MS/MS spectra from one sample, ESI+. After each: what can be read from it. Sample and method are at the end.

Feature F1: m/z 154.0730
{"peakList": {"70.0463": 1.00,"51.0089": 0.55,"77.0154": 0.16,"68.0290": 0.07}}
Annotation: Best ion formula, uncertain: C5H8N5O+. Another ion of the same compound would help confirm this. Much of the strong signal is not assigned to this ion. RT = 1.3 min

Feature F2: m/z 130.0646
{"peakList": {"51.0086": 1.00,"50.0012": [0.39, "C3N+ (loss of C6H8)"],"63.0044": 0.10,"75.0016": 0.09,"73.9946": 0.08,"61.9972": 0.06,"60.9899": 0.04,"77.0157": 0.03,"85.9897": 0.02,"66.0215": 0.02}}
Annotation: Likely Quinoline, c1ccc2ncccc2c1 (C9H7N, [M+H]+). Estimated probability 0.74. RT = 1.3 min.
Chance of each structure for C9H7N [M+H]+: Quinoline, c1ccc2ncccc2c1, p=0.74; Isoquinoline, c1ccc2cnccc2c1, p=0.06; none of these, p=0.20

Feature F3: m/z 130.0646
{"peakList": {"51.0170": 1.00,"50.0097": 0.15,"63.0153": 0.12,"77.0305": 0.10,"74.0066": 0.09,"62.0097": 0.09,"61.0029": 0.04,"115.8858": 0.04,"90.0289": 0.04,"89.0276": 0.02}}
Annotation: Best ion formula, uncertain: C9H8N+. Much of the strong signal is not assigned to this ion. RT = 1.4 min

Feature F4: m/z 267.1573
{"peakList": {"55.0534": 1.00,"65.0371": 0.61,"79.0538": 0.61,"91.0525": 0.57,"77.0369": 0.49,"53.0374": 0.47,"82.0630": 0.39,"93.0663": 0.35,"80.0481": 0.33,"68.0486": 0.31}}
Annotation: Best ion formula, uncertain: C15H23O4+. RT = 1.4 min

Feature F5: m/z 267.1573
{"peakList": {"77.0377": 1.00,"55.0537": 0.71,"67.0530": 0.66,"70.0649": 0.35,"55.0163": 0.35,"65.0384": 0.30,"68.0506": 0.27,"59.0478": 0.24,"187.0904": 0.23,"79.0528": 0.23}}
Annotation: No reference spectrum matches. Ranked ion formulas (unconfirmed): C16H19N4+, score 0.09. Small ions: 70.0649 C4H8N+, 68.0506 C4H6N+, 59.0478 C3H7O+, 55.0537 C4H7+, 55.0163 C3H3O+. Often a marker: 70.0649 (proline immonium); isomers are possible. RT = 1.4 min

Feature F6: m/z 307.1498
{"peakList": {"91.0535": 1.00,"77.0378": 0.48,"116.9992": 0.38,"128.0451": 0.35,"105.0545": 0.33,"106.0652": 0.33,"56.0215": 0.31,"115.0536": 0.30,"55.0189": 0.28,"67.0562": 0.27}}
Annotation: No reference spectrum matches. Formula: undetermined. Small ions: 106.0652 C7H8N+, 55.0189 C3H3O+. RT = 1.5 min

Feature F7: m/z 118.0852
{"peakList": {"51.0235": [1.00, "C4H3+ (loss of CH9NO2)"],"50.0142": 0.61,"58.0668": 0.34,"63.0224": 0.32,"62.0169": 0.30,"74.0130": 0.24,"52.0157": 0.12,"62.9302": 0.09,"65.0377": [0.09, "C5H5+ (loss of 2 H2O + NH3)"],"72.9355": 0.09}}
Annotation: Ion formula C5H12NO2+; adduct and structure open. A better scan would help confirm this. Estimated probability 0.96. RT = 1.5 min

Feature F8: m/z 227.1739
{"peakList": {"56.0513": 1.00,"51.0222": [0.77, "C4H3+"],"153.0591": 0.53,"77.0351": 0.52,"57.0450": [0.52, "C2H5N2+"],"127.0505": [0.44, "C5H7N2O2+"],"58.9921": 0.36,"128.0571": 0.35,"101.0341": [0.30, "C3H5N2O2+"],"89.0445": 0.29}}
Annotation: Ion C12H23N2O2+, likely [M+H]+ of C12H22N2O2; structure open. A better scan would help confirm this. Estimated probability 0.71. RT = 1.5 min.
Chance of each structure for C12H22N2O2 [M+H]+: 1-N,2-N-bis(prop-2-enoxy)cyclohexane-1,2-diamine, C=CCONC1CCCCC1NOCC=C, p=0.31; 1-(2-aminoethylamino)-2-cyclooct-2-yn-1-yloxyethanol, NCCNC(O)COC1C#CCCCCC1, p=0.03; none of these, p=0.66

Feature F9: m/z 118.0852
{"peakList": {"51.0220": [1.00, "C4H3+ (loss of CH9NO2)"],"50.0136": 0.44,"63.0211": 0.15,"62.0139": 0.11,"74.0140": 0.11,"55.9329": 0.07,"52.0263": 0.07,"57.0447": 0.07,"75.0208": 0.06,"77.0370": 0.05}}
Annotation: Best ion formula, uncertain: C5H12NO2+. Estimated probability 0.67. RT = 1.5 min

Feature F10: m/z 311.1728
{"peakList": {"154.0633": [1.00, "C11H8N+"],"181.0749": [0.84, "C12H9N2+"],"195.0911": [0.30, "C13H11N2+"],"182.0832": 0.26,"155.0695": 0.24,"115.0520": 0.23,"140.0468": 0.22,"167.0685": 0.20,"91.0529": [0.20, "C7H7+"],"77.0383": [0.18, "C6H5+"]}}
Annotation: Ion C19H23N2O2+, likely [M+H]+ of C19H22N2O2; structure open. Estimated probability 0.74. RT = 1.5 min.
Chance of each structure for C19H22N2O2 [M+H]+: O=C(O)CCCCCCCc1nccc2c1[nH]c1ccccc12 (in silico), p=0.08; CC(C)(O)C1CCC(Cc2nccc3c2[nH]c2ccccc23)O1, p=0.06; n-pentyl beta-carboline-1-propionate, CCCCCOC(=O)CCc1nccc2c1[nH]c1ccccc12, p=0.06; none of these, p=0.80

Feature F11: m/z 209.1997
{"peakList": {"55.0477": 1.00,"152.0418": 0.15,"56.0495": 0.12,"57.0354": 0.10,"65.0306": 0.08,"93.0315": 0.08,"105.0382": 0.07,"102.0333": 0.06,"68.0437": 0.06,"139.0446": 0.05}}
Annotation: Best ion formula, uncertain: C13H25N2+. A better scan would help confirm this. Much of the strong signal is not assigned to this ion. RT = 1.6 min

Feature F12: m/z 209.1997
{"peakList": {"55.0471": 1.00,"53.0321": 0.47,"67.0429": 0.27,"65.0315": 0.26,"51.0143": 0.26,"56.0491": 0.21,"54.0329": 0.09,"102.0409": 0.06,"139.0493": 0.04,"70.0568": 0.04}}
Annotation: Best ion formula, uncertain: C13H25N2+. A better scan would help confirm this. Much of the strong signal is not assigned to this ion. RT = 1.6 min

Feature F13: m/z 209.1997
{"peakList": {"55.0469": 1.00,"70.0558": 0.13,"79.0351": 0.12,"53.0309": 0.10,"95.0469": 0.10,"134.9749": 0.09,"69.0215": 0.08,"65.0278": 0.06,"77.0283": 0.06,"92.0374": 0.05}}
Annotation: Best ion formula, uncertain: C13H25N2+. A better scan would help confirm this. Much of the strong signal is not assigned to this ion. RT = 1.6 min

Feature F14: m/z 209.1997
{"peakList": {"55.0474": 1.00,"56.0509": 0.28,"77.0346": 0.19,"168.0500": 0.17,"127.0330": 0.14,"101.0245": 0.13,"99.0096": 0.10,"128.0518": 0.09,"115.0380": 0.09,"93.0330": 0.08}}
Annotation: Ion formula C13H25N2+; adduct and structure open. A better scan would help confirm this. Much of the strong signal is not assigned to this ion. RT = 1.6 min

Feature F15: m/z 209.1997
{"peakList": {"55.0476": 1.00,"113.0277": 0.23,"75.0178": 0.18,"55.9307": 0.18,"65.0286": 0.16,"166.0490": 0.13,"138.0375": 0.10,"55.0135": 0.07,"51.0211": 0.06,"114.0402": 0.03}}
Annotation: Best ion formula, uncertain: C13H25N2+. A better scan would help confirm this. Much of the strong signal is not assigned to this ion. RT = 1.6 min

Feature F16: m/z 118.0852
{"peakList": {"50.0136": 1.00,"51.0217": [0.94, "C4H3+ (loss of CH9NO2)"],"53.0361": 0.74,"74.0146": 0.50,"59.0659": 0.33,"58.0644": [0.31, "C3H8N+ (loss of C2H4O2)"],"55.9335": 0.22,"78.0317": 0.14,"62.9284": 0.10,"62.0120": 0.04}}
Annotation: Best ion formula, uncertain: C5H12NO2+. A better scan would help confirm this. Estimated probability 0.90. RT = 1.6 min

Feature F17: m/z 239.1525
{"peakList": {"154.0638": [1.00, "C11H8N+ (loss of C5H11N)"],"128.0521": 0.30,"127.0526": [0.27, "C10H7+"],"140.0496": [0.18, "C10H6N+ (loss of C6H13N)"],"115.0550": [0.16, "C9H7+"],"155.0691": 0.15,"181.0765": [0.14, "C12H9N2+ (loss of C4H10)"],"77.0370": [0.11, "C6H5+"],"78.0491": 0.09,"90.0415": 0.08}}
Annotation: Best ion formula, uncertain: C16H19N2+. Estimated probability 0.66. RT = 1.7 min

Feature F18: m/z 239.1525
{"peakList": {"154.0633": [1.00, "C11H8N+ (loss of C5H11N)"],"115.0553": [0.52, "C9H7+"],"127.0530": [0.38, "C10H7+"],"155.0658": 0.24,"140.0504": [0.20, "C10H6N+ (loss of C6H13N)"],"128.0510": 0.17,"131.0655": 0.14,"182.0827": 0.12,"181.0760": [0.11, "C12H9N2+ (loss of C4H10)"],"113.0385": [0.11, "C9H5+"]}}
Annotation: Best ion formula, uncertain: C16H19N2+. Estimated probability 0.66. RT = 1.7 min

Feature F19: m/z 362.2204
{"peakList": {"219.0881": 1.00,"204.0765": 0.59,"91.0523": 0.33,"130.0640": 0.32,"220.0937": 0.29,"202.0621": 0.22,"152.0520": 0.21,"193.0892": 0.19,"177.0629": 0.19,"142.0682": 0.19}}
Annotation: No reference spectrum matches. Formula: undetermined. RT = 1.7 min

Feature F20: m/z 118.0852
{"peakList": {"50.0142": 1.00,"58.0661": [0.89, "C3H8N+ (loss of C2H4O2)"],"51.0211": [0.46, "C4H3+ (loss of CH9NO2)"],"56.0503": [0.35, "C3H6N+ (loss of C2H6O2)"],"52.0267": 0.26,"65.0371": [0.21, "C5H5+ (loss of 2 H2O + NH3)"],"74.0142": 0.20,"75.0252": 0.13,"116.0544": 0.13,"57.0552": 0.10}}
Annotation: Best ion formula, uncertain: C5H12NO2+. Estimated probability 0.67. RT = 1.7 min

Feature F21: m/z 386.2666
{"peakList": {"91.0538": [1.00, "C7H7+"],"77.0373": [0.73, "C6H5+"],"179.0837": [0.53, "C14H11+"],"128.0598": 0.51,"119.0833": 0.34,"55.0533": [0.32, "C4H7+"],"79.0544": [0.31, "C6H7+"],"105.0690": [0.29, "C8H9+"],"129.0685": [0.29, "C10H9+"],"81.0699": [0.29, "C6H9+"]}}
Annotation: Best ion formula, uncertain: C24H36NO3+. Another ion of the same compound would help confirm this. Estimated probability 0.80. RT = 1.7 min

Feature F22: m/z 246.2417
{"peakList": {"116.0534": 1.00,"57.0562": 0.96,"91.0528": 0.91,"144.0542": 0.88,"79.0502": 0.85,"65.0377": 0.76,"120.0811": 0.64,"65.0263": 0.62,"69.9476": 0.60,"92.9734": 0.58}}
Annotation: Best ion formula, uncertain: C14H32NO2+. A better scan would help confirm this. Much of the strong signal is not assigned to this ion. RT = 1.7 min

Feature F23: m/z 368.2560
{"peakList": {"91.0532": [1.00, "C7H7+"],"77.0381": [0.67, "C6H5+"],"179.0822": 0.48,"142.0745": 0.41,"55.0533": [0.36, "C4H7+"],"67.0542": [0.31, "C5H7+"],"141.0661": 0.31,"128.0627": 0.31,"180.0887": 0.25,"79.0523": 0.22}}
Annotation: Best ion formula, uncertain: C24H34NO2+. Another ion of the same compound would help confirm this. Estimated probability 0.79. RT = 1.7 min

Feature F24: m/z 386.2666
{"peakList": {"91.0533": [1.00, "C7H7+"],"93.0681": [0.80, "C7H9+"],"79.0534": [0.61, "C6H7+"],"105.0701": [0.50, "C8H9+"],"67.0532": [0.44, "C5H7+"],"169.0981": 0.40,"119.0857": [0.38, "C9H11+"],"55.0527": [0.36, "C4H7+"],"166.0748": 0.35,"167.0846": [0.33, "C13H11+"]}}
Annotation: Best ion formula, uncertain: C24H36NO3+. Estimated probability 0.90. RT = 1.7 min

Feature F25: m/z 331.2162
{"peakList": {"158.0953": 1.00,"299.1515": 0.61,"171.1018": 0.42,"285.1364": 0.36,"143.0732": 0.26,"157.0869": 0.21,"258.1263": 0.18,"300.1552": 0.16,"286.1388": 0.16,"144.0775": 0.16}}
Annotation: Tentatively CN1C(=CC2=[N+](C)c3ccccc3C2(C)C)C(C)(C)c2ccccc21 (C23H27N2, [M]+). RT = 1.8 min

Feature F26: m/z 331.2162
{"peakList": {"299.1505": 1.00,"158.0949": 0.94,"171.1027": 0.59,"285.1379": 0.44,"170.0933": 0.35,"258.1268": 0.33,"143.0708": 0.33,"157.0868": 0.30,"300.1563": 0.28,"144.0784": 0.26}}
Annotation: Best ion formula, uncertain: C23H27N2+. Much of the strong signal is not assigned to this ion. RT = 1.8 min

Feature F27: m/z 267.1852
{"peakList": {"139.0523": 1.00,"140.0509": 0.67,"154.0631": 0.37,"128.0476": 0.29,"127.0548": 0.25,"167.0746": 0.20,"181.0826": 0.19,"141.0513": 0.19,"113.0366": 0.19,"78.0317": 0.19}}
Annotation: Likely calcium adduct ion: CaC14H29NO+. Estimated probability 0.55. RT = 1.8 min

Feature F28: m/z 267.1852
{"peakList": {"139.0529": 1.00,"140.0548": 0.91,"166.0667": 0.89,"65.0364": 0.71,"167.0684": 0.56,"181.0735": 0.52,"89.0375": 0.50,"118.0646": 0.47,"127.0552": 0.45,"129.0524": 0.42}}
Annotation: Best ion formula, uncertain: C18H23N2+. A better scan would help confirm this. Much of the strong signal is not assigned to this ion. RT = 1.8 min

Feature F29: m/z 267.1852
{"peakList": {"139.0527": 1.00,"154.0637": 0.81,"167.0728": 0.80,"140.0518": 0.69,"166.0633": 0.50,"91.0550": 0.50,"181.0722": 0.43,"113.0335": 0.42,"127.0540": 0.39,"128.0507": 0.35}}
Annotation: Likely calcium adduct ion: CaC14H29NO+. Estimated probability 0.55. RT = 1.8 min

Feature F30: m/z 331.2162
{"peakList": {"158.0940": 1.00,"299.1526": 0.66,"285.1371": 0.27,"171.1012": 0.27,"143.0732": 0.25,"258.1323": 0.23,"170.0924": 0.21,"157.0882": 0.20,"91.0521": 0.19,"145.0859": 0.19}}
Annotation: Best ion formula, uncertain: C23H27N2+. A better scan would help confirm this. Much of the strong signal is not assigned to this ion. RT = 1.8 min

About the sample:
Sample origin: Antarctic bacteria
MS platform: Agilent QTOF
Study: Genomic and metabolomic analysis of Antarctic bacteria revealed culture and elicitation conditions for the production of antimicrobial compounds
Tags: Metabolome, Antarctic, Bacteria
